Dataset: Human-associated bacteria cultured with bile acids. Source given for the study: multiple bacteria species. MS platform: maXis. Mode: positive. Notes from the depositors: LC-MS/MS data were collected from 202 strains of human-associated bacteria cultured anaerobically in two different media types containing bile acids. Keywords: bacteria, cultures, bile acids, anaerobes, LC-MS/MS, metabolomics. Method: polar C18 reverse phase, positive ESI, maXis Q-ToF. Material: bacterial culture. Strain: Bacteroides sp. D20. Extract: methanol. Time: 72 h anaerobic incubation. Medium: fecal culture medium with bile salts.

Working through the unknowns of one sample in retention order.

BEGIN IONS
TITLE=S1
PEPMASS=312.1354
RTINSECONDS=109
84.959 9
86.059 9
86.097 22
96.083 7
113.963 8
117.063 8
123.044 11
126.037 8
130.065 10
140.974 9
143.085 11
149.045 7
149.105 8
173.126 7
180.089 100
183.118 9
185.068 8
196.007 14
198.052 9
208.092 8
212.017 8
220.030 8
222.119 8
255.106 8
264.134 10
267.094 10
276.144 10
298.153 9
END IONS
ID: Ion C17H18N3O3+, likely [M+H]+ of C17H17N3O3; structure open. This scan alone may not settle the call. (p = 0.77).
Peak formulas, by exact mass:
- m/z 183.118 C14H15+ loss of C3H3N3O3
- m/z 180.089 C9H12N2O2+•
- m/z 143.085 C11H11+ loss of C6H7N3O3
- m/z 130.065 C9H8N+ loss of C8H10N2O3
- m/z 123.044 C7H7O2+ loss of C10H11N3O
- m/z 86.097 C5H12N+

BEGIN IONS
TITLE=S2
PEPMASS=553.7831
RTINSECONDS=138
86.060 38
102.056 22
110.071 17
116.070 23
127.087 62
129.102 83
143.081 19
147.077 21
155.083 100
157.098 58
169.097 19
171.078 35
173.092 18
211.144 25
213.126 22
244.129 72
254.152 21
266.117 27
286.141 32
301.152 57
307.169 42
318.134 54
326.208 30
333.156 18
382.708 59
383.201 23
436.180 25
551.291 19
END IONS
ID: Fragments with one fitting formula: 143.081 C6H11N2O2+, 116.070 C5H10NO2+, 102.056 C4H8NO2+, 86.060 C4H8NO+.

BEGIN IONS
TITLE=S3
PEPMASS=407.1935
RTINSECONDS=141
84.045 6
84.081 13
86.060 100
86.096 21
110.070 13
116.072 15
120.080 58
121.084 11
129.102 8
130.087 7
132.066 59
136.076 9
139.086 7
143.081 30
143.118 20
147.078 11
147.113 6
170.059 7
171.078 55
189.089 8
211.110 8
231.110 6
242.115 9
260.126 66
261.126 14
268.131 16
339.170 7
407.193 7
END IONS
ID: Ion C19H27N4O6+, likely [M+H]+ of C19H26N4O6; structure open. This scan alone may not settle the call. (p = 0.87).
Peak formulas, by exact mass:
- m/z 407.193 precursor
- m/z 268.131 C12H18N3O4+ loss of C7H9NO2
- m/z 261.126 C17H15N3+•
- m/z 231.110 C8H15N4O4+ loss of C11H12O2
- m/z 189.089 C7H13N2O4+
- m/z 171.078 C7H11N2O3+
- m/z 147.113 C6H15N2O2+
- m/z 147.078 C5H11N2O3+
- m/z 143.118 C7H15N2O+
- m/z 143.081 C6H11N2O2+
- m/z 139.086 C7H11N2O+
- m/z 136.076 C8H10NO+
- m/z 132.066 C5H10NO3+
- m/z 130.087 C6H12NO2+
- m/z 129.102 C6H13N2O+
- m/z 120.080 C8H10N+
- m/z 116.072 C5H10NO2+
- m/z 110.070 C5H8N3+
- m/z 86.096 C5H12N+
- m/z 86.060 C4H8NO+
- m/z 84.081 C5H10N+
- m/z 84.045 C4H6NO+
Ranked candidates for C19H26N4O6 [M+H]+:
- CC(NC(=O)CNC(=O)C1CC(O)CN1C(=O)C(N)Cc1ccccc1)C(=O)O (in silico), p=0.17
- not listed, p=0.83

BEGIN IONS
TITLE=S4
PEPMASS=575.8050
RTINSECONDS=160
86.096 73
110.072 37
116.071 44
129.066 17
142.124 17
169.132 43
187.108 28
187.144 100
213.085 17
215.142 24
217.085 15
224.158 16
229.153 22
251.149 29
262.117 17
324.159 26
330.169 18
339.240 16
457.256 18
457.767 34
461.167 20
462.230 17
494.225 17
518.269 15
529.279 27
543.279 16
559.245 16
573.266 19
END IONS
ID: Fragments with one fitting formula: 116.071 C5H10NO2+, 86.096 C5H12N+. Possible markers: 86.096 (leucine or isoleucine immonium).

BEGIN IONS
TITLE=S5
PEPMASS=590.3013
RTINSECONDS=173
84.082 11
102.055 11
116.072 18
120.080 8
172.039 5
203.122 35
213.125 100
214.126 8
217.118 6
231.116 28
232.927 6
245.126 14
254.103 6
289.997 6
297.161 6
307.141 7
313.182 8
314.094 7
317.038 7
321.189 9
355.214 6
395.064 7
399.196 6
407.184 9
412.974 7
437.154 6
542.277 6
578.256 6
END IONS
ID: Ion C29H44N5O6S+, likely [M+H]+ of C29H43N5O6S; structure open. This scan alone may not settle the call. (p = 0.89).
Peak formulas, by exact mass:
- m/z 542.277 C28H40N5O4S+ loss of CH4O2
- m/z 321.189 C19H29O2S+
- m/z 307.141 C14H19N4O4+
- m/z 245.126 C9H17N4O4+
- m/z 217.118 C9H17N2O4+
- m/z 213.125 C10H17N2O3+
- m/z 203.122 C9H19N2OS+
- m/z 120.080 C8H10N+
- m/z 116.072 C5H10NO2+
- m/z 102.055 C4H8NO2+
- m/z 84.082 C5H10N+
Ranked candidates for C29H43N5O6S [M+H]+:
- CSCCC(NC(=O)C(N)C(C)C)C(=O)NC(Cc1ccccc1)C(=O)N1CCCC1C(=O)N1CCCC1C(=O)O (in silico), p=0.16
- not listed, p=0.84

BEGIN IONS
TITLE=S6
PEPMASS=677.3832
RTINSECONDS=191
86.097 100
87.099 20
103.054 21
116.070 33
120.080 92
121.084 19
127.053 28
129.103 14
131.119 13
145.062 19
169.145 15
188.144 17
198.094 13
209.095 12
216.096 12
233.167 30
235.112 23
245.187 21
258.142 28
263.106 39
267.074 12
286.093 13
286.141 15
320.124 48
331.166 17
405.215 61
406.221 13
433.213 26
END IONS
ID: Ion formula probably C33H53N6O9+. This spectrum alone may not be enough to confirm it. (p = 0.60).
Peak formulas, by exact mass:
- m/z 320.124 C15H18N3O5+
- m/z 286.141 C12H20N3O5+
- m/z 267.074 C10H11N4O5+
- m/z 258.142 C6H20N5O6+
- m/z 245.187 C12H25N2O3+
- m/z 235.112 C17H15O+
- m/z 233.167 C14H21N2O+
- m/z 216.096 C6H12N6O3+•
- m/z 188.144 C13H18N+
- m/z 169.145 C8H17N4+
- m/z 129.103 C6H13N2O+
- m/z 120.080 C8H10N+
- m/z 116.070 C5H10NO2+
- m/z 103.054 C8H7+
- m/z 86.097 C5H12N+

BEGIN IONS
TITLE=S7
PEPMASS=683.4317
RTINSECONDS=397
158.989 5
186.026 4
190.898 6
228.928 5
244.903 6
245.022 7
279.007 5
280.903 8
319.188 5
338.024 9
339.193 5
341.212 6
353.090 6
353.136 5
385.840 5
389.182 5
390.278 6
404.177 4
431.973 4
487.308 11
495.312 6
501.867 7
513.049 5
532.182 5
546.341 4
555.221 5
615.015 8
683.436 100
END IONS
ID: Not annotated.

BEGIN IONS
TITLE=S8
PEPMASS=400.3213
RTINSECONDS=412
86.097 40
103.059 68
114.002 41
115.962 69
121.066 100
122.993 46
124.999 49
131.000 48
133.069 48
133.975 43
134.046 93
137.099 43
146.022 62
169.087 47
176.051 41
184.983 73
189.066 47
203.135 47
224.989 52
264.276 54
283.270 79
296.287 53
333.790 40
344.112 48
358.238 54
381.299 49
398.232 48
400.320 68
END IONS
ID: Ion formula probably C26H42NO2+. Some main peaks are unassigned, so the spectrum may be mixed.
